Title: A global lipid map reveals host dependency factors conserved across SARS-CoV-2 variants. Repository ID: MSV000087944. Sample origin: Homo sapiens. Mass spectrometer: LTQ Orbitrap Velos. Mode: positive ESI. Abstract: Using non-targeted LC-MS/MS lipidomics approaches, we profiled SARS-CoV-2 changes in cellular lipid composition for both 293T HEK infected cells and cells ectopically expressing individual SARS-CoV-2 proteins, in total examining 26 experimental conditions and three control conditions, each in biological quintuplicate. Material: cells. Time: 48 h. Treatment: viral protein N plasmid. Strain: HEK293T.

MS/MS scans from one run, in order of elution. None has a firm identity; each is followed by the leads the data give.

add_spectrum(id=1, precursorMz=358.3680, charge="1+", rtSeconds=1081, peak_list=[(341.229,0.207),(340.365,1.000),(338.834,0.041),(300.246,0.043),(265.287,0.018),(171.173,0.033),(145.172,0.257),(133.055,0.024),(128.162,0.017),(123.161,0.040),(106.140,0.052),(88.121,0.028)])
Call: Best ion formula, uncertain: C22H48NO2+. Some main peaks are unassigned, so the spectrum may be mixed.

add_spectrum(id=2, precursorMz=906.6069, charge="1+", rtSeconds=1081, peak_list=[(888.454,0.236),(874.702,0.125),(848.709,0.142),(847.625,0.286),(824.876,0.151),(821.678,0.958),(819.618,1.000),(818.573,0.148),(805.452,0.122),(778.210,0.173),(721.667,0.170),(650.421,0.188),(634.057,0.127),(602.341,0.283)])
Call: Best ion formula, uncertain: C47H89NO13P+. A better scan would help confirm this.

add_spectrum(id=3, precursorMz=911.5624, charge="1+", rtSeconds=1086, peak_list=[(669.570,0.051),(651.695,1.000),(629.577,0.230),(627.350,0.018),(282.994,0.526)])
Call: Best ion formula, uncertain: C47H85NaO13P+. A better scan would help confirm this. Some main peaks are unassigned, so the spectrum may be mixed.

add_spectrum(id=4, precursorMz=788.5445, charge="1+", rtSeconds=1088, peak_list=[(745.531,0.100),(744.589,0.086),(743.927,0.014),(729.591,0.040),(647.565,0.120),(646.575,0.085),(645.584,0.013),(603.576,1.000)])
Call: Ion formula C42H79NO10P+; adduct and structure open. A better scan would help confirm this.

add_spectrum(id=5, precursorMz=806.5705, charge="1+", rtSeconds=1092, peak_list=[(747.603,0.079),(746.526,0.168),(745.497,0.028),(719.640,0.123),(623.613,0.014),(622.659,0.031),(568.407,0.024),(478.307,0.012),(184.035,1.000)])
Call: Best ion formula, uncertain: C46H81NO8P+.

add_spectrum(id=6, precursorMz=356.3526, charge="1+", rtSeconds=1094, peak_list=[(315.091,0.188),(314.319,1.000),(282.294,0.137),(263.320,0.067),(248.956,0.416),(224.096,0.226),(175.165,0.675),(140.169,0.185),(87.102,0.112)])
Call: Ion formula C22H46NO2+; adduct and structure open. Some main peaks are unassigned, so the spectrum may be mixed.

add_spectrum(id=7, precursorMz=603.5354, charge="1+", rtSeconds=1095, peak_list=[(603.536,0.935,"precursor"),(341.306,0.954,"C21H41O3+"),(265.253,0.173,"C18H33O+"),(137.133,0.191,"C10H17+"),(135.117,0.224,"C10H15+"),(133.101,0.171,"C10H13+"),(123.117,0.321,"C9H15+"),(121.101,0.323,"C9H13+"),(111.117,0.265,"C8H15+"),(109.101,0.653,"C8H13+"),(107.086,0.172,"C8H11+"),(97.101,0.462,"C7H13+"),(97.065,0.148,"C6H9O+"),(95.086,1.000,"C7H11+")])
Call: C39H71O4+; most likely C39H72O5 as [M+H-H2O]+. No structure assigned. Class: Glycerolipids.

add_spectrum(id=8, precursorMz=728.5206, charge="1+", rtSeconds=1107, peak_list=[(728.522,0.042,"precursor"),(669.445,0.117),(668.491,0.044),(545.453,0.350),(544.499,0.117),(543.496,0.043),(523.473,0.417,"C33H63O4+"),(441.238,0.030),(413.207,0.029),(239.238,0.024),(211.206,0.028),(146.982,1.000,"C2H5NaO4P+"),(109.101,0.018),(95.086,0.022)])
Call: C38H76NNaO8P+; most likely C38H76NO8P as [M+Na]+. No structure assigned. Class: Glycerophospholipids.

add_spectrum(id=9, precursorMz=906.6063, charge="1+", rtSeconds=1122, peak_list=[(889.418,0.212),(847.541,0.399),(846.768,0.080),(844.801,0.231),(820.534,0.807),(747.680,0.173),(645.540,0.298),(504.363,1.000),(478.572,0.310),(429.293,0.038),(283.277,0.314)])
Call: Best ion formula, uncertain: C47H89NO13P+. Another ion of the same compound would help confirm this.

add_spectrum(id=10, precursorMz=780.5511, charge="1+", rtSeconds=1126, peak_list=[(780.553,0.060,"precursor"),(721.479,0.173,"C39H71NaO8P+ (C3H9N lost)"),(597.487,0.621),(575.505,0.420,"C37H67O4+"),(467.254,0.026),(439.223,0.041,"C21H37NaO6P+"),(265.253,0.022),(237.222,0.026),(184.074,0.020),(146.982,1.000,"C2H5NaO4P+"),(135.117,0.013),(121.101,0.011),(97.101,0.013),(95.086,0.017)])
Call: C42H80NNaO8P+; most likely C42H80NO8P as [M+Na]+. No structure assigned. Class: Glycerophospholipids.

add_spectrum(id=11, precursorMz=766.5737, charge="1+", rtSeconds=1129, peak_list=[(749.523,0.019),(625.512,1.000),(624.617,0.191),(623.567,0.072),(482.323,0.014),(184.016,0.858,"C7H7NO3P+")])
Call: Best ion formula, uncertain: C44H81NO7P+. Class: Glycerophospholipids.

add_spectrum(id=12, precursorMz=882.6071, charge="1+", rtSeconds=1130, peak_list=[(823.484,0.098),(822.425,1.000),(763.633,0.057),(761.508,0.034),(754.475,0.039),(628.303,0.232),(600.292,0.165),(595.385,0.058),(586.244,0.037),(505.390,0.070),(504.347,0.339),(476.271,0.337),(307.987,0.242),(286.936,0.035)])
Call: Best ion formula, uncertain: C45H89NO13P+. Another ion of the same compound would help confirm this. Some main peaks are unassigned, so the spectrum may be mixed.

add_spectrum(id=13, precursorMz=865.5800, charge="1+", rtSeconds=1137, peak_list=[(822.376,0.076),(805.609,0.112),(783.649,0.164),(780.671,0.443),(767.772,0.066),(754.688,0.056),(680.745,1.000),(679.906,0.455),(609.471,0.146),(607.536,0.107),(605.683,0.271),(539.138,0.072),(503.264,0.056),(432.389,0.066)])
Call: Best ion formula, uncertain: C45H86O13P+. Another ion of the same compound would help confirm this. Some main peaks are unassigned, so the spectrum may be mixed.

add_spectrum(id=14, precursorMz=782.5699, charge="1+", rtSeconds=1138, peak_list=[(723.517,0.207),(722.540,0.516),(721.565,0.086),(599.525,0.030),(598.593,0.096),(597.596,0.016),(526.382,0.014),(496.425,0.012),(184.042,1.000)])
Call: Best ion formula, uncertain: C44H81NO8P+.

add_spectrum(id=15, precursorMz=722.5128, charge="1+", rtSeconds=1139, peak_list=[(704.561,0.155),(364.298,1.000,"C19H43NO3P+"),(359.306,0.341),(266.281,0.022),(186.073,0.015),(185.132,0.040),(184.045,0.126)])
Call: Best ion formula, uncertain: C41H73NO7P+. A better scan would help confirm this.

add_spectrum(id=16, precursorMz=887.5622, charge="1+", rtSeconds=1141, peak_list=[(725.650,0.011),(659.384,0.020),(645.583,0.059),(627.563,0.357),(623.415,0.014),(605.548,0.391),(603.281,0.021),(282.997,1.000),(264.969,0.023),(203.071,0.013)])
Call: Best ion formula, uncertain: C45H85NaO13P+. A better scan would help confirm this.

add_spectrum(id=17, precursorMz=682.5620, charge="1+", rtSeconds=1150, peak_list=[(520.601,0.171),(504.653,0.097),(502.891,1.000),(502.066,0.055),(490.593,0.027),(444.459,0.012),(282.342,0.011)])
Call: Ion formula C40H76NO7+; adduct and structure open. A better scan would help confirm this. Some main peaks are unassigned, so the spectrum may be mixed.

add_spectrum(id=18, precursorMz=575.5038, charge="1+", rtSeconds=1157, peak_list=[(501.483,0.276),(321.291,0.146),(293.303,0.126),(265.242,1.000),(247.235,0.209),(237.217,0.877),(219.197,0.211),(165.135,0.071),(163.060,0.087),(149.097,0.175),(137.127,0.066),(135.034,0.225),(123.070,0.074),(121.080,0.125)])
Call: Best ion formula, uncertain: C37H67O4+. A better scan would help confirm this. Some main peaks are unassigned, so the spectrum may be mixed.

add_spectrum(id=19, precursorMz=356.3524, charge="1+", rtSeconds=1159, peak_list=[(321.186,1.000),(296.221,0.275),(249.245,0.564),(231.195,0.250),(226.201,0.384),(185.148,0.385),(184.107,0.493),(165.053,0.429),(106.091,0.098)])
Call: Best ion formula, uncertain: C22H46NO2+. Some main peaks are unassigned, so the spectrum may be mixed.

add_spectrum(id=20, precursorMz=712.5262, charge="1+", rtSeconds=1168, peak_list=[(712.524,0.123,"precursor"),(653.453,0.827,"C35H67NaO7P+ (C3H9N lost)"),(571.471,0.163),(549.489,0.111,"C35H65O4+"),(529.460,0.124,"C33H62NaO3+"),(507.478,0.278,"C33H63O3+"),(399.359,0.099),(368.336,0.053),(367.332,0.174),(279.269,0.331,"C19H35O+"),(164.009,0.163,"C2H8NNaO4P+"),(146.982,1.000,"C2H5NaO4P+"),(120.966,0.090),(95.086,0.060,"C7H11+")])
Call: Likely the lipid PC O-30:1 (C38H76NO7P, [M+Na]+).

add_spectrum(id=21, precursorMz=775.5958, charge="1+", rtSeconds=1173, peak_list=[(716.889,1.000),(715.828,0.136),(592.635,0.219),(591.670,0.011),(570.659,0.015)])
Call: Best ion formula, uncertain: C42H84N2O8P+. A better scan would help confirm this. Some main peaks are unassigned, so the spectrum may be mixed.

add_spectrum(id=22, precursorMz=631.5662, charge="1+", rtSeconds=1180, peak_list=[(631.567,0.763,"precursor"),(395.316,0.127,"C24H43O4+"),(341.305,1.000,"C21H41O3+"),(273.258,0.125,"C20H33+"),(267.269,0.123,"C18H35O+"),(161.133,0.125,"C12H17+"),(137.133,0.098,"C10H17+"),(123.117,0.200,"C9H15+"),(121.101,0.137,"C9H13+"),(111.117,0.122,"C8H15+"),(109.101,0.375,"C8H13+"),(97.101,0.230,"C7H13+"),(97.065,0.139,"C6H9O+"),(95.086,0.633,"C7H11+")])
Call: C41H75O4+; most likely C41H76O5 as [M+H-H2O]+. No structure assigned. Class: Glycerolipids.

add_spectrum(id=23, precursorMz=714.5409, rtSeconds=1185, peak_list=[(714.542,0.310,"precursor"),(655.469,1.000,"C35H69NaO7P+ (C3H9N lost)"),(531.476,0.097,"C33H64NaO3+"),(509.494,0.354,"C33H65O3+"),(146.982,0.219,"C2H5NaO4P+")])
Call: Likely the lipid PC O-30:0 (C38H78NO7P, [M+Na]+).

add_spectrum(id=24, precursorMz=766.5746, charge="1+", rtSeconds=1186, peak_list=[(723.532,0.055,"C42H76O7P+ (C2H5N lost)"),(722.523,0.112,"C42H75O7P+•"),(707.493,0.023),(706.523,0.057),(705.771,0.010),(625.560,0.502),(624.685,0.074),(526.346,0.089),(480.385,0.021),(184.043,1.000)])
Call: Best ion formula, uncertain: C44H81NO7P+. A better scan would help confirm this.

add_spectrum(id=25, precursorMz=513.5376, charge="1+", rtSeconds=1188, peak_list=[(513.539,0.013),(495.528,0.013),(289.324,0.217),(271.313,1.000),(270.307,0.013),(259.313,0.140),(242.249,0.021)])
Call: Reads as inorganic or metal-containing ion. A better scan would help confirm this.

add_spectrum(id=26, precursorMz=740.5574, rtSeconds=1194, peak_list=[(740.557,0.257,"precursor"),(681.484,1.000,"C37H71NaO7P+ (C3H9N lost)"),(681.311,0.011),(557.491,0.151,"C35H66NaO3+"),(535.509,0.350,"C35H67O3+"),(146.982,0.259,"C2H5NaO4P+")])
Call: Tentatively the lipid PC O-32:1 (C40H80NO7P, [M+Na]+).

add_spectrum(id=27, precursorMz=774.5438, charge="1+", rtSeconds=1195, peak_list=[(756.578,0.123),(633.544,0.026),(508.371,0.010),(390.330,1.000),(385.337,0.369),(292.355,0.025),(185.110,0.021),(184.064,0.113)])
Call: Best ion formula, uncertain: C45H77NO7P+. A better scan would help confirm this.

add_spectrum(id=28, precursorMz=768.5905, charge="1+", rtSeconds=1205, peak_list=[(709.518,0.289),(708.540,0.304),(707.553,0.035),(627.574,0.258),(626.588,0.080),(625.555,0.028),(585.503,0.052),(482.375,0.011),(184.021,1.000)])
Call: Best ion formula, uncertain: C44H83NO7P+. Some main peaks are unassigned, so the spectrum may be mixed.

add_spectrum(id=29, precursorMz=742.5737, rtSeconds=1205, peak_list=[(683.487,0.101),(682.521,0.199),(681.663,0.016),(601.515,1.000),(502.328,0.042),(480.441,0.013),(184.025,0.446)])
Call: Best ion formula, uncertain: C42H81NO7P+. A better scan would help confirm this.
